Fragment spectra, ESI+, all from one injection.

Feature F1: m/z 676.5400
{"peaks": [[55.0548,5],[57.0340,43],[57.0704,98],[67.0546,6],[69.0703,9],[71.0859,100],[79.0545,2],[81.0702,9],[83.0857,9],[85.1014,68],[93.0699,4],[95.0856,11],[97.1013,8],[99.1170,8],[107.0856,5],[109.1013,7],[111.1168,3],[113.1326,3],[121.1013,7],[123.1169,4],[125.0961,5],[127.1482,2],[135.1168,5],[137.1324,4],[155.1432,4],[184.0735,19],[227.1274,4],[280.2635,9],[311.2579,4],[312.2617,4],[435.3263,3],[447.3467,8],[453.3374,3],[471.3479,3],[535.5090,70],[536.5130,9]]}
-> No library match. No formula scored well. Low-mass fragments fit 135.1168 C10H15+, 109.1013 C8H13+, 107.0856 C8H11+, 99.1170 C7H15+, 97.1013 C7H13+, 95.0856 C7H11+, 85.1014 C6H13+, 83.0857 C6H11+, 81.0702 C6H9+, 71.0859 C5H11+, 69.0703 C5H9+, 67.0546 C5H7+, 57.0704 C4H9+, 57.0340 C3H5O+. Elutes at 325 s.

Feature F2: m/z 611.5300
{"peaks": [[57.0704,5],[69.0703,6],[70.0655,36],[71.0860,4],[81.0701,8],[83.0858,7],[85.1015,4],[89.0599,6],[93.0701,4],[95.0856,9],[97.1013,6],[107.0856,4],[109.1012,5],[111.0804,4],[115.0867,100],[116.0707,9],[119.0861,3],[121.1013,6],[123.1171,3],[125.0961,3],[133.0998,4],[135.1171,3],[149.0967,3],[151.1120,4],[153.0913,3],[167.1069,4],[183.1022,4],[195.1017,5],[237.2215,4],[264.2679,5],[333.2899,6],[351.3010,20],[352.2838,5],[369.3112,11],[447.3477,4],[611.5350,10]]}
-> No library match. No formula scored well. Low-mass fragments fit 116.0707 C5H10NO2+, 115.0867 C5H11N2O+, 109.1012 C8H13+, 97.1013 C7H13+, 95.0856 C7H11+, 89.0599 C4H9O2+, 83.0858 C6H11+, 81.0701 C6H9+, 70.0655 C4H8N+, 69.0703 C5H9+, 57.0704 C4H9+. Elutes at 344 s.

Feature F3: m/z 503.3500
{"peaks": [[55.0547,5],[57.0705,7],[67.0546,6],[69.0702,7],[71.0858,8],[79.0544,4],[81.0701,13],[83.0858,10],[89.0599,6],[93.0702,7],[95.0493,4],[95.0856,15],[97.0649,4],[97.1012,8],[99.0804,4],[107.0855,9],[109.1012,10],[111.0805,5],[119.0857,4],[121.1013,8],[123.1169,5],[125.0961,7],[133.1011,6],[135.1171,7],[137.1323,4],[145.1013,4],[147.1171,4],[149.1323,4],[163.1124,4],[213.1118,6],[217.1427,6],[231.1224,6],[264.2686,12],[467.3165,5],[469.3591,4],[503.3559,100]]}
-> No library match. No formula scored well. Low-mass fragments fit 163.1124 C11H15O+, 149.1323 C11H17+, 147.1171 C11H15+, 145.1013 C11H13+, 137.1323 C10H17+, 135.1171 C10H15+, 123.1169 C9H15+, 119.0857 C9H11+, 109.1012 C8H13+, 107.0855 C8H11+, 97.1012 C7H13+, 95.0856 C7H11+, 93.0702 C7H9+, 89.0599 C4H9O2+, 83.0858 C6H11+, 81.0701 C6H9+, 79.0544 C6H7+, 71.0858 C5H11+, 69.0702 C5H9+, 67.0546 C5H7+, 57.0705 C4H9+, 55.0547 C4H7+. Elutes at 321 s.

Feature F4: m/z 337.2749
{"peaks": [[55.0548,22,"C4H7+"],[57.0340,14,"C3H5O+"],[57.0704,55,"C4H9+"],[67.0546,53,"C5H7+"],[69.0703,42,"C5H9+"],[71.0859,56,"C5H11+"],[73.0288,26,"C3H5O2+"],[79.0546,17,"C6H7+"],[81.0701,77,"C6H9+"],[83.0857,42,"C6H11+"],[85.1013,42,"C6H13+"],[89.0598,25],[91.0544,16,"C7H7+"],[93.0700,33,"C7H9+"],[95.0856,91,"C7H11+"],[97.1013,31,"C7H13+"],[105.0700,18,"C8H9+"],[107.0857,33,"C8H11+"],[109.0647,14,"C7H9O+"],[109.1013,59,"C8H13+"],[119.0858,18,"C9H11+"],[121.1013,29],[123.1168,31,"C9H15+"],[133.1011,27],[135.1167,23,"C10H15+"],[139.0756,16,"C8H11O2+"],[147.1169,14,"C11H15+"],[149.1328,15,"C11H17+"],[151.0969,24],[184.0734,27],[193.1224,22,"C12H17O2+"],[235.1686,27,"C15H23O2+"],[296.2586,19],[319.2269,14],[319.2635,53,"C21H35O2+ (loss of H2O)"],[337.2739,100,"precursor"]]}
-> Tentatively the lipid MG 18:2 (C21H38O4, [M+H-H2O]+). Estimated probability 0.67. Elutes at 323 s.

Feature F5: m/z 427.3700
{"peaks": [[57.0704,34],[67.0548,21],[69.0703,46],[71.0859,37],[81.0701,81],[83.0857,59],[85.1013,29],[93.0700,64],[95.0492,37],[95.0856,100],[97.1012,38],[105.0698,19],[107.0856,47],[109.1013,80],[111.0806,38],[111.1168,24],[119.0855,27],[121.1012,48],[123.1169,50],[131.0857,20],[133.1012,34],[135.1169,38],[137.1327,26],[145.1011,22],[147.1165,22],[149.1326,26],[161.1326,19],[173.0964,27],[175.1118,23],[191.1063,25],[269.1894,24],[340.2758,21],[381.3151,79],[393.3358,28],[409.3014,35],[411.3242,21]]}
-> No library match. Candidate ion formulas, none certain: C28H47N2O+ 0.09. Low-mass fragments fit 161.1326 C12H17+, 149.1326 C11H17+, 147.1165 C11H15+, 145.1011 C11H13+, 137.1327 C10H17+, 135.1169 C10H15+, 131.0857 C10H11+, 123.1169 C9H15+, 119.0855 C9H11+, 111.1168 C8H15+, 109.1013 C8H13+, 107.0856 C8H11+, 105.0698 C8H9+, 97.1012 C7H13+, 95.0856 C7H11+, 93.0700 C7H9+, 85.1013 C6H13+, 83.0857 C6H11+, 81.0701 C6H9+, 71.0859 C5H11+, 69.0703 C5H9+, 67.0548 C5H7+, 57.0704 C4H9+. Elutes at 347 s.

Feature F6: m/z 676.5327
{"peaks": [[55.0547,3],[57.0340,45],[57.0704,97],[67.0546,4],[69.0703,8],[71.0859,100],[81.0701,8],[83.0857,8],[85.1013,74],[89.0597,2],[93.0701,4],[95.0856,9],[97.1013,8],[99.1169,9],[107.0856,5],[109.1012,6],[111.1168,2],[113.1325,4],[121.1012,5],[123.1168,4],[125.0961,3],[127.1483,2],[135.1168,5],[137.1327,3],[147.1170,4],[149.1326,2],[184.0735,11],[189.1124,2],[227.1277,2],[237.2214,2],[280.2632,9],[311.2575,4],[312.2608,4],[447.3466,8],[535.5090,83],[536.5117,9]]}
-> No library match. Candidate ion formulas, none certain: C44H70NO4+ 0.10. Low-mass fragments fit 109.1012 C8H13+, 99.1169 C7H15+, 97.1013 C7H13+, 95.0856 C7H11+, 85.1013 C6H13+, 83.0857 C6H11+, 81.0701 C6H9+, 71.0859 C5H11+, 69.0703 C5H9+, 57.0704 C4H9+, 57.0340 C3H5O+. Elutes at 336 s.

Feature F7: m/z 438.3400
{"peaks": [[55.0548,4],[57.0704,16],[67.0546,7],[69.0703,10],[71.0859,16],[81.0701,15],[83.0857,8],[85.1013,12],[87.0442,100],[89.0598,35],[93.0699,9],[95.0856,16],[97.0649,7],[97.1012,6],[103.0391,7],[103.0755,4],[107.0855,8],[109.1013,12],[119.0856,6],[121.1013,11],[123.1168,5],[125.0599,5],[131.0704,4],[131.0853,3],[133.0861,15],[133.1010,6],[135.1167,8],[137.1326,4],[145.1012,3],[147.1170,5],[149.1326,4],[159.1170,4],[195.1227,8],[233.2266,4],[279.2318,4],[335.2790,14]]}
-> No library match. Candidate ion formulas, none certain: C22H48NO7+ 0.25. Low-mass fragments fit 135.1167 C10H15+, 123.1168 C9H15+, 119.0856 C9H11+, 109.1013 C8H13+, 107.0855 C8H11+, 103.0391 C4H7O3+, 97.1012 C7H13+, 95.0856 C7H11+, 93.0699 C7H9+, 89.0598 C4H9O2+, 87.0442 C4H7O2+, 85.1013 C6H13+, 83.0857 C6H11+, 81.0701 C6H9+, 71.0859 C5H11+, 69.0703 C5H9+, 67.0546 C5H7+, 57.0704 C4H9+. Elutes at 327 s.

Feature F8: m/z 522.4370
{"peaks": [[57.0704,8,"C4H9+"],[67.0547,2],[69.0703,1],[71.0859,8,"C5H11+"],[81.0701,3],[83.0857,2],[85.0762,4],[85.1013,3],[87.0920,3],[89.0597,6],[93.0699,2],[95.0857,3],[109.1012,2],[121.1008,1],[133.0862,2],[171.1381,100,"C10H19O2+"],[172.1415,3],[199.1693,80,"C12H23O2+"],[200.1730,2],[270.3157,2],[298.3464,2],[447.3482,1]]}
-> Best ion formula, uncertain: C28H60NO7+. Estimated probability 0.52. Elutes at 357 s.
Possible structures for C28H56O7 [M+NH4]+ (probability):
- CCCCCCCCCC(=O)OCCOCCOCCOCCOCCOCCCCCCCC: 0.37
- CCCCCCCCCCOCCOCCOCCOCCOCCOC(=O)CCCCCCC: 0.10
- other: 0.53

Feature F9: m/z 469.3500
{"peaks": [[55.0549,19,"C4H7+"],[57.0704,38,"C4H9+"],[67.0547,17,"C5H7+"],[69.0703,27,"C5H9+"],[71.0859,32,"C5H11+"],[81.0701,33,"C6H9+"],[83.0857,100,"C6H11+"],[85.1013,20,"C6H13+"],[89.0599,8],[93.0699,14,"C7H9+"],[95.0494,7,"C6H7O+"],[95.0856,61,"C7H11+"],[97.0649,10,"C6H9O+"],[97.1012,20,"C7H13+"],[107.0856,14,"C8H11+"],[109.1014,32,"C8H13+"],[111.0805,41,"C7H11O+"],[111.1167,9,"C8H15+"],[119.0857,8,"C9H11+"],[121.1011,14],[123.1169,21,"C9H15+"],[129.0911,10,"C7H13O2+"],[133.1012,11],[135.1169,11,"C10H15+"],[137.1323,12,"C10H17+"],[139.0755,8,"C8H11O2+"],[147.1173,10,"C11H15+"],[157.0867,15,"C8H13O3+"],[175.0968,54,"C8H15O4+"],[213.1117,13,"C11H17O4+"],[313.2360,27,"C18H33O4+"],[327.2886,11,"C20H39O3+"],[423.3260,12],[447.3463,12],[451.3186,12],[469.3510,99,"precursor"]]}
-> Best ion formula, uncertain: C27H49O6+. Estimated probability 0.88. Elutes at 345 s.

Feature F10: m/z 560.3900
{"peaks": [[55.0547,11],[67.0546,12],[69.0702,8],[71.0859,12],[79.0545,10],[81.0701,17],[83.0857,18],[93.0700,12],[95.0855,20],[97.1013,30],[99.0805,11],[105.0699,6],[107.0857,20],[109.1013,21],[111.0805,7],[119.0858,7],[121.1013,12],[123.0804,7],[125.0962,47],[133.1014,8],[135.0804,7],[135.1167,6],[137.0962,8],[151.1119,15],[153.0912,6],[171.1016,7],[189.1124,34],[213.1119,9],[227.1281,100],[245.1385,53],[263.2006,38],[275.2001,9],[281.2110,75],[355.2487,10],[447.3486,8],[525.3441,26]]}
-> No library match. Candidate ion formulas, none certain: C28H54N3O8+ 0.11. Low-mass fragments fit 135.1167 C10H15+, 119.0858 C9H11+, 109.1013 C8H13+, 107.0857 C8H11+, 105.0699 C8H9+, 97.1013 C7H13+, 95.0855 C7H11+, 93.0700 C7H9+, 83.0857 C6H11+, 81.0701 C6H9+, 79.0545 C6H7+, 71.0859 C5H11+, 69.0702 C5H9+, 67.0546 C5H7+, 55.0547 C4H7+. Elutes at 308 s.

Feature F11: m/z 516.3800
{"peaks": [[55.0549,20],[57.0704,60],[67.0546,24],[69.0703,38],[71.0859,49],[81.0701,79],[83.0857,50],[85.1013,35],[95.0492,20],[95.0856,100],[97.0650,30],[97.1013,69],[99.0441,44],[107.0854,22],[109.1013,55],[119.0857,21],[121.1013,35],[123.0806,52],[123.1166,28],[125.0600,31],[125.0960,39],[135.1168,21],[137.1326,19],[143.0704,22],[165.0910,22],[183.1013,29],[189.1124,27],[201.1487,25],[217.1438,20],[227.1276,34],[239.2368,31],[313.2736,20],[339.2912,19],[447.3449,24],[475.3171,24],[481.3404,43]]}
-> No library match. Candidate ion formulas, none certain: C30H50N3O4+ 0.16. Low-mass fragments fit 137.1326 C10H17+, 135.1168 C10H15+, 123.1166 C9H15+, 119.0857 C9H11+, 109.1013 C8H13+, 107.0854 C8H11+, 97.1013 C7H13+, 95.0856 C7H11+, 85.1013 C6H13+, 83.0857 C6H11+, 81.0701 C6H9+, 71.0859 C5H11+, 69.0703 C5H9+, 67.0546 C5H7+, 57.0704 C4H9+, 55.0549 C4H7+. Elutes at 351 s.

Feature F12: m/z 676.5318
{"peaks": [[55.0547,6,"C4H7+"],[57.0341,42,"C3H5O+"],[57.0704,98,"C4H9+"],[67.0547,6,"C5H7+"],[69.0703,10,"C5H9+"],[71.0859,100,"C5H11+"],[81.0701,14,"C6H9+"],[83.0857,10,"C6H11+"],[85.1014,70,"C6H13+"],[89.0598,9],[93.0701,5,"C7H9+"],[95.0856,14,"C7H11+"],[97.0649,3],[97.1013,11,"C7H13+"],[99.1169,8,"C7H15+"],[107.0856,9,"C8H11+"],[109.1012,10,"C8H13+"],[119.0854,5,"C9H11+"],[121.1012,8],[123.1169,5,"C9H15+"],[125.0962,6],[133.0858,6],[133.1014,3],[135.1167,7,"C10H15+"],[137.1321,7,"C10H17+"],[149.0961,3],[149.1326,4,"C11H17+"],[184.0735,26,"C5H15NO4P+"],[189.1124,4],[227.1276,6,"C12H19O4+"],[280.2634,10,"C18H34NO+"],[311.2584,5,"C19H35O3+"],[312.2624,6],[447.3469,10],[535.5090,75,"C35H67O3+"],[536.5116,10]]}
-> Best ion formula, uncertain: C37H75NO7P+. This scan alone may not settle the call. Estimated probability 0.64. Elutes at 315 s.

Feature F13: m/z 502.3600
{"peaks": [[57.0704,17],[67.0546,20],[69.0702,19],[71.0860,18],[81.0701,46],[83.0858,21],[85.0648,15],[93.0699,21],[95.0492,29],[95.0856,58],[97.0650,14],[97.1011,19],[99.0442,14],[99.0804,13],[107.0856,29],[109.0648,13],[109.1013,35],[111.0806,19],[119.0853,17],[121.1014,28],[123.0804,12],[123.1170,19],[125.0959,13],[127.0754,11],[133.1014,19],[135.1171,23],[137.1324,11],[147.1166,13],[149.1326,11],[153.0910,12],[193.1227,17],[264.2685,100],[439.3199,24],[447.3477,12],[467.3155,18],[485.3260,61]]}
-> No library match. No formula scored well. Low-mass fragments fit 149.1326 C11H17+, 147.1166 C11H15+, 137.1324 C10H17+, 135.1171 C10H15+, 123.1170 C9H15+, 119.0853 C9H11+, 109.1013 C8H13+, 107.0856 C8H11+, 97.1011 C7H13+, 95.0856 C7H11+, 93.0699 C7H9+, 83.0858 C6H11+, 81.0701 C6H9+, 71.0860 C5H11+, 69.0702 C5H9+, 67.0546 C5H7+, 57.0704 C4H9+. Elutes at 333 s.

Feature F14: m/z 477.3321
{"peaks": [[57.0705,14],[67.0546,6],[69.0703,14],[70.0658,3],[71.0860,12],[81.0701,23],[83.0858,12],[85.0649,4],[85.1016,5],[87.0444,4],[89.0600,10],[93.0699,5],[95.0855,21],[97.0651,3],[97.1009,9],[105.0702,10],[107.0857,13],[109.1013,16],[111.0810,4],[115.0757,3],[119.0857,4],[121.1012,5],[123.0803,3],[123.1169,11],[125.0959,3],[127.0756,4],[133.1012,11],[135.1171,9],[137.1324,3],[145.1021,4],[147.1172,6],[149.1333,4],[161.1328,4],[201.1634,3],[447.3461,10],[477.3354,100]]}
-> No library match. Candidate ion formulas, none certain: C27H45N2O5+ 0.28. Low-mass fragments fit 161.1328 C12H17+, 149.1333 C11H17+, 147.1172 C11H15+, 145.1021 C11H13+, 137.1324 C10H17+, 135.1171 C10H15+, 123.1169 C9H15+, 119.0857 C9H11+, 115.0757 C6H11O2+, 111.0810 C7H11O+, 109.1013 C8H13+, 107.0857 C8H11+, 105.0702 C8H9+, 97.1009 C7H13+, 95.0855 C7H11+, 93.0699 C7H9+, 89.0600 C4H9O2+, 87.0444 C4H7O2+, 85.1016 C6H13+, 83.0858 C6H11+, 81.0701 C6H9+, 71.0860 C5H11+, 70.0658 C4H8N+, 69.0703 C5H9+, 67.0546 C5H7+, 57.0705 C4H9+. Elutes at 353 s.

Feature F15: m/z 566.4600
{"peaks": [[57.0704,11,"C4H9+"],[67.0546,2],[71.0858,9,"C5H11+"],[73.0650,2],[81.0701,8,"C6H9+"],[83.0856,2],[85.0761,19],[85.1013,4,"C6H13+"],[89.0598,13],[93.0699,2],[95.0855,8,"C7H11+"],[97.0651,2],[97.1013,2],[99.0441,4,"C5H7O2+"],[107.0856,2],[109.1013,5,"C8H13+"],[111.0806,2],[119.0853,2],[121.1010,4],[123.1167,2],[125.0960,2],[128.1184,2],[143.1068,2],[145.1010,2],[161.1333,2],[171.1381,100,"C10H19O2+"],[172.1412,2],[199.1693,71,"C12H23O2+"],[200.1721,2],[281.2944,2],[282.2786,17,"C18H36NO+"],[283.2829,2],[299.3066,2],[310.3086,12],[311.3121,4],[447.3477,2]]}
-> Tentatively CCCCCCCCCCOCCOCCOCCOCCOCCOCCOC(=O)CCCCCCC or a related isomer (C30H60O8, [M+NH4]+). Estimated probability 0.50. Elutes at 356 s.
Possible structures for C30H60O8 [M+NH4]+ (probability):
- CCCCCCCCCC(=O)OCCOCCOCCOCCOCCOCCOCCCCCCCC: 0.23
- CCCCCCCCCCOCCOCCOCCOCCOCCOCCOC(=O)CCCCCCC: 0.20
- other: 0.57

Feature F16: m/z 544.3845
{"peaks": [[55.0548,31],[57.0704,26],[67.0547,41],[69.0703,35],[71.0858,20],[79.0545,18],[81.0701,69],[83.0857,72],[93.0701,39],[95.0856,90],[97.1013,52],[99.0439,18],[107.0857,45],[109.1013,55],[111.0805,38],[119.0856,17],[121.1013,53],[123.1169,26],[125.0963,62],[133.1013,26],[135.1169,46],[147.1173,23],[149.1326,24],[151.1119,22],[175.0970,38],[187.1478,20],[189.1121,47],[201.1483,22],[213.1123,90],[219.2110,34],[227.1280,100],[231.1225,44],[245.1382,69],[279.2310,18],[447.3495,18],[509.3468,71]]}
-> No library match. Candidate ion formulas, none certain: C29H54NO8+ 0.46. Losses from the precursor: H2O + NH3 to 509.3468. Low-mass fragments fit 149.1326 C11H17+, 147.1173 C11H15+, 135.1169 C10H15+, 123.1169 C9H15+, 119.0856 C9H11+, 109.1013 C8H13+, 107.0857 C8H11+, 97.1013 C7H13+, 95.0856 C7H11+, 93.0701 C7H9+, 83.0857 C6H11+, 81.0701 C6H9+, 79.0545 C6H7+, 71.0858 C5H11+, 69.0703 C5H9+, 67.0547 C5H7+, 57.0704 C4H9+, 55.0548 C4H7+. Elutes at 326 s.

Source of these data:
Source: Homo sapiens
Acquired on: Q Exactive
Preparation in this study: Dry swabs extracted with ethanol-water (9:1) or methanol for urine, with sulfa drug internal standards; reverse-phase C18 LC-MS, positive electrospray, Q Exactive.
Run details: method: C18 positive ESI, Q Exactive; clinical group: healthy; extract: ethanol-water (9:1); material: nasal cavity
Title: Amerindians UrbanizationGradient
Repository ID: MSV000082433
